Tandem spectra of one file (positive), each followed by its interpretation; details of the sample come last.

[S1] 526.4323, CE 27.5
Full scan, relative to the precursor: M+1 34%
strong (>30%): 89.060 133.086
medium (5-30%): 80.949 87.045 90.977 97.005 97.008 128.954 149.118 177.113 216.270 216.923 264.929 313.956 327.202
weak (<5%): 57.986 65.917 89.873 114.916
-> Best ion formula, uncertain: C27H60NO8+. The call may need more than this one scan. Estimated probability 0.69. Observed at 427 s.
Peak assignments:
87.045: C4H7O2+
149.118: C7H17O3+
327.202: C14H31O8+
Chance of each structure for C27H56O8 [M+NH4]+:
CCCCCCCCCCCCCOCCOCCOCCOCCOCCOCCOCCO, p=28%
CC(C)CCCCCCCCCCOCCOCCOCCOCCOCCOCCOCCO, p=3%
something else, p=69%

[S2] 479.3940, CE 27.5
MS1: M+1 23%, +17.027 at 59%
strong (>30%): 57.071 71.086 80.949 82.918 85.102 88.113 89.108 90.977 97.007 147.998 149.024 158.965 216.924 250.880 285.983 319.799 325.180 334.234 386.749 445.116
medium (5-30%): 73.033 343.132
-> Best ion formula, uncertain: C29H52NO4+. The selected precursor is its M+1 isotope peak. Observed at 427 s.

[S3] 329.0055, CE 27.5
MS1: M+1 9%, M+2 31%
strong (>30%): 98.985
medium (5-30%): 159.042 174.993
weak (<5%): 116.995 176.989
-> Best ion formula, uncertain: C9H19Cl3O4P+. The selected precursor is its M+2 isotope peak. Observed at 428 s.

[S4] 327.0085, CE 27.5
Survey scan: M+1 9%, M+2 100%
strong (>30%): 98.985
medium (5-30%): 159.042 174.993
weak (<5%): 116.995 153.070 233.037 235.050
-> Best ion formula, uncertain: C9H19Cl3O4P+. Observed at 428 s.

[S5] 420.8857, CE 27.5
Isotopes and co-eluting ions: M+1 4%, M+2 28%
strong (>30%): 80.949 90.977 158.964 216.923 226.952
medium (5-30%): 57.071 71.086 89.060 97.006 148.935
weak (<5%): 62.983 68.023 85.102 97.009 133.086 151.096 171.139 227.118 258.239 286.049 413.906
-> Likely inorganic or metal-containing ion. Estimated probability 0.80. Observed at 429 s.

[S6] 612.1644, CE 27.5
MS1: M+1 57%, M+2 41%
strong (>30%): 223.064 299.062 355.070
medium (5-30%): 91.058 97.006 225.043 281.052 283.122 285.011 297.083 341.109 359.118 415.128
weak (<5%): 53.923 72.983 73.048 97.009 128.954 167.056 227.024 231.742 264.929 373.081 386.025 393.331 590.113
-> Likely siloxane background ion. Estimated probability 0.95. Observed at 429 s.

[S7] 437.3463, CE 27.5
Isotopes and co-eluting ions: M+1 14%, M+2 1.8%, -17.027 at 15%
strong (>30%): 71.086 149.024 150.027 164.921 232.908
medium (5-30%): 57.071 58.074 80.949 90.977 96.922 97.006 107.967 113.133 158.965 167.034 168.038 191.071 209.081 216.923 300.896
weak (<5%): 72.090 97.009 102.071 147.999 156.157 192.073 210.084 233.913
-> Composition C26H46NO4+; not identified further. The selected precursor is its M+1 isotope peak. Observed at 430 s.

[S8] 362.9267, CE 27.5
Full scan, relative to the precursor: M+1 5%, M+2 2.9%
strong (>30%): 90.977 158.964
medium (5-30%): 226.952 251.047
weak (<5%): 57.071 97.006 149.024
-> Likely salt cluster ion: C5H5O10Na6+. Estimated probability 0.94. Observed at 430 s.

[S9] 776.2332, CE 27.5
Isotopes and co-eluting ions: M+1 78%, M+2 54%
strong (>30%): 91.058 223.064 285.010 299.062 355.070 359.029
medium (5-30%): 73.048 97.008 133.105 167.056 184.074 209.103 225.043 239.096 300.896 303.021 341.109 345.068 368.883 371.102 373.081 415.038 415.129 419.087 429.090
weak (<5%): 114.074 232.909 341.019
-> Likely siloxane background ion. Estimated probability 0.95. Observed at 430 s.

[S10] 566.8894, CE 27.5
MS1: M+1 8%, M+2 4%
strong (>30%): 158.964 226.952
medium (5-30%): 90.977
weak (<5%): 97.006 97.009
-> Likely inorganic or metal-containing ion. Estimated probability 0.80. Observed at 431 s.

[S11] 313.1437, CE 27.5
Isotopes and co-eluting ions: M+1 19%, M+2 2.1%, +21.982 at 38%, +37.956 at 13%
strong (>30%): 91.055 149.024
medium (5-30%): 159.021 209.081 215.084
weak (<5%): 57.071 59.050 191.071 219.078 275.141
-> Likely Benzyl butyl phthalate, CCCCOC(=O)c1ccccc1C(=O)OCc1ccccc1 or a close isomer (C19H20O4, [M+H]+). Estimated probability 0.83. Observed at 432 s.
Peak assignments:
91.055: C7H7+
149.024: C8H5O3+
191.071: C11H11O3+
209.081: C11H13O4+
Chance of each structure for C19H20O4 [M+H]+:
Benzyl butyl phthalate, CCCCOC(=O)c1ccccc1C(=O)OCc1ccccc1, p=83%
something else, p=17%

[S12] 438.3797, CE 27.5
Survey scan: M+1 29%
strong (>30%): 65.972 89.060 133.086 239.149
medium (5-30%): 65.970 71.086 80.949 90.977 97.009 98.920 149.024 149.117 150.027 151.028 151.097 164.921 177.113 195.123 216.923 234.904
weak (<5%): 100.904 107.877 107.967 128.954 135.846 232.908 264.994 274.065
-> Likely formula C23H48O6 ([M+NH4]+, ion C23H52NO6+). Class: Organooxygen compounds. Estimated probability 0.82. Observed at 434 s.
Peak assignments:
71.086: C5H11+
149.117: C7H17O3+
151.097: C6H15O4+
195.123: C8H19O5+
239.149: C10H23O6+
Chance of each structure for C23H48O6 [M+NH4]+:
2-[2-[2-[2-(2-tridecoxyethoxy)ethoxy]ethoxy]ethoxy]ethanol, CCCCCCCCCCCCCOCCOCCOCCOCCOCCO, p=20%
CCCCCCCCCCCC(C)OCCOCCOCCOCCOCCO (in silico), p=8%
something else, p=72%

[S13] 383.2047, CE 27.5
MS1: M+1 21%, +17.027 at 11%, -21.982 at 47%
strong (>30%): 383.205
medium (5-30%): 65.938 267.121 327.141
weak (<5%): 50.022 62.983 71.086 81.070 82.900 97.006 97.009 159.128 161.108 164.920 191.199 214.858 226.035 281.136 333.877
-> Composition C18H32NaO7+; not identified further. Observed at 434 s.

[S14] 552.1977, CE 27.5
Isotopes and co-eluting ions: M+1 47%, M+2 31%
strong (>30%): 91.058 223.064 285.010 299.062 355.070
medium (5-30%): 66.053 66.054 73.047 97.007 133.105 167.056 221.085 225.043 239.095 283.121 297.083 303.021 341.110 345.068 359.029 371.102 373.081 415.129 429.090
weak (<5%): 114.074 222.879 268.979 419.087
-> Likely siloxane background ion. Estimated probability 0.95. Observed at 435 s.

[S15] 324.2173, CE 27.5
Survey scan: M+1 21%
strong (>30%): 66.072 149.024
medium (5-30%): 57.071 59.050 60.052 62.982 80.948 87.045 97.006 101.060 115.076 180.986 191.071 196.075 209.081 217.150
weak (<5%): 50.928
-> Best ion formula, uncertain: C18H30NO4+. Estimated probability 0.81. Observed at 436 s.
Peak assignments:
57.071: C4H9+
59.050: C3H7O+
87.045: C4H7O2+
101.060: C5H9O2+
115.076: C6H11O2+
149.024: C8H5O3+
209.081: C11H13O4+

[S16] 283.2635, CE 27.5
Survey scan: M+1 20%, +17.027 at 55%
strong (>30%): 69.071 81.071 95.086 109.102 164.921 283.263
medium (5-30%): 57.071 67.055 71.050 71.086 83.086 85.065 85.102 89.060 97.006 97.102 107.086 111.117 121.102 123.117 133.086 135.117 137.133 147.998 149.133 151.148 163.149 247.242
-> Likely formula C18H34O2 ([M+H]+, ion C18H35O2+). Estimated probability 0.79. Observed at 437 s.
Peak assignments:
57.071: C4H9+
67.055: C5H7+
69.071: C5H9+
71.050: C4H7O+
71.086: C5H11+
81.071: C6H9+
83.086: C6H11+
85.065: C5H9O+
85.102: C6H13+
95.086: C7H11+
97.102: C7H13+
107.086: C8H11+
109.102: C8H13+
111.117: C8H15+
121.102: C9H13+
123.117: C9H15+
135.117: C10H15+
137.133: C10H17+
149.133: C11H17+
151.148: C11H19+
247.242: C18H31+ loss of 2 H2O
283.263: precursor

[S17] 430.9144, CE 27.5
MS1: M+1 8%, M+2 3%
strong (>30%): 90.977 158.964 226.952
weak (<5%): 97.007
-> Likely salt cluster ion: C6H6O12Na7+. Estimated probability 0.84. Observed at 438 s.

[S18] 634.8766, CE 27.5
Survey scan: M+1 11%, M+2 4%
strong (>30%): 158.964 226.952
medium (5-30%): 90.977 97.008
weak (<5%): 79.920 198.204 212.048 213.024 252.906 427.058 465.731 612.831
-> Likely inorganic or metal-containing ion. Estimated probability 0.80. Observed at 439 s.

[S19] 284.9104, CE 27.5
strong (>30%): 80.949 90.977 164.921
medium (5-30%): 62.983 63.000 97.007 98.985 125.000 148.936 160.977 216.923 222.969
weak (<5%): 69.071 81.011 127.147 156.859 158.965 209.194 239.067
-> Likely inorganic or metal-containing ion. Estimated probability 0.80. The spectrum may be mixed. Observed at 443 s.

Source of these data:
Organism: Homo sapiens
MS platform: Thermo Q Exactive Orbitrap
Treatment: adipogenic differentiation cocktail
Extract: ACN phase
Material: Adipocyte spheroids
Strain: TERT-hWA
Time: day 0
Method: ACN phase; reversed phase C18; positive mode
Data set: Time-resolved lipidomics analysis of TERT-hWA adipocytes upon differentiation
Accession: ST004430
